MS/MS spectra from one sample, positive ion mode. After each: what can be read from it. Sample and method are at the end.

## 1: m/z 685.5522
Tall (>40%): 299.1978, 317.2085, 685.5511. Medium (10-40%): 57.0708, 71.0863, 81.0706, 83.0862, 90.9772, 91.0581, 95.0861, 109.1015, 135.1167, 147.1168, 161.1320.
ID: Best ion formula, uncertain: C45H74NaO3+. Retention 23.2 min.

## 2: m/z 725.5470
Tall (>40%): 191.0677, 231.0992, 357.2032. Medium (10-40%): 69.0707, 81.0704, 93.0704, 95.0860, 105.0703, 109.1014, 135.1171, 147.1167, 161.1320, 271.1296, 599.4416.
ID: By mass alone: 109.1014 C8H13+, 105.0703 C8H9+, 95.0860 C7H11+, 93.0704 C7H9+, 81.0704 C6H9+, 69.0707 C5H9+. Formula: undetermined. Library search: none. Retention 23.0 min.

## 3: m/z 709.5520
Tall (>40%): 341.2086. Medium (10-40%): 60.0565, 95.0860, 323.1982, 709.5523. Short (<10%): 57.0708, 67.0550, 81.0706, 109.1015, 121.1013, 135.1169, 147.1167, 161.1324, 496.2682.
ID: By mass alone: 109.1015 C8H13+, 95.0860 C7H11+, 81.0706 C6H9+. Formula: undetermined. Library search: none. Retention 23.2 min.

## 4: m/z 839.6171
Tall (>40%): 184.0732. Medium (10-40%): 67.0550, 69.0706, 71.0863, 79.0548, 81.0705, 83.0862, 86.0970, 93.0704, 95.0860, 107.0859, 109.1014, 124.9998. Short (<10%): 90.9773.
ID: By mass alone: 109.1014 C8H13+, 107.0859 C8H11+, 95.0860 C7H11+, 93.0704 C7H9+, 86.0970 C5H12N+, 83.0862 C6H11+, 81.0705 C6H9+, 79.0548 C6H7+, 71.0863 C5H11+, 69.0706 C5H9+, 67.0550 C5H7+. Formula: undetermined. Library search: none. Retention 23.3 min.

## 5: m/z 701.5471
Tall (>40%): 205.0836 [C10H14NaO3+], 247.1303, 333.2035. Medium (10-40%): 81.0706 [C6H9+], 95.0861 [C7H11+], 109.1014 [C8H13+], 135.1167, 147.1167, 161.1326 [C12H17+], 245.1146, 315.1930, 573.4302 [C37H58NaO3+], 615.4716, 701.5434 [C45H74NaO4+ (precursor)].
ID: Ion C45H74NaO4+, likely [M+Na]+ of C45H74O4; structure open. This ion alone may not settle the call. (p = 0.72). Retention 23.2 min.

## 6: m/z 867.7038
Tall (>40%): 67.0550 [C5H7+], 69.0707 [C5H9+], 71.0863 [C5H11+], 81.0705 [C6H9+], 93.0704 [C7H9+], 95.0860 [C7H11+], 109.1015 [C8H13+]. Medium (10-40%): 79.0549 [C6H7+], 83.0862 [C6H11+], 97.1017 [C7H13+], 105.0703 [C8H9+], 107.0860 [C8H11+], 119.0857 [C9H11+], 121.1013.
ID: Best ion formula, uncertain: C53H96NaO7+. Retention 23.0 min.

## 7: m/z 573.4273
Tall (>40%): 205.0835 [C10H14NaO3+]. Medium (10-40%): 81.0706 [C6H9+], 95.0862 [C7H11+]. Short (<10%): 67.0551 [C5H7+], 69.0706 [C5H9+], 83.0861 [C6H11+], 90.9772, 109.1016 [C8H13+], 121.1014, 147.1169, 149.1327, 161.1324 [C12H17+], 164.9203, 573.4268 [C37H58NaO3+ (precursor)].
ID: Ion C37H58NaO3+, likely [M+Na]+ of C37H58O3; structure open. (p = 0.85). Retention 23.1 min.

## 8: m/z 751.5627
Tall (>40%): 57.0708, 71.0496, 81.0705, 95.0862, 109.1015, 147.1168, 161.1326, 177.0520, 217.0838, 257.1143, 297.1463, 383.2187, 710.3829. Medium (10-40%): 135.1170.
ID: By mass alone: 161.1326 C12H17+, 109.1015 C8H13+, 95.0862 C7H11+, 81.0705 C6H9+, 71.0496 C4H7O+. Formula: undetermined. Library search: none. Retention 23.3 min.

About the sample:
Species named by the depositors: Homo sapiens
MS platform: Q Exactive Plus
Dataset: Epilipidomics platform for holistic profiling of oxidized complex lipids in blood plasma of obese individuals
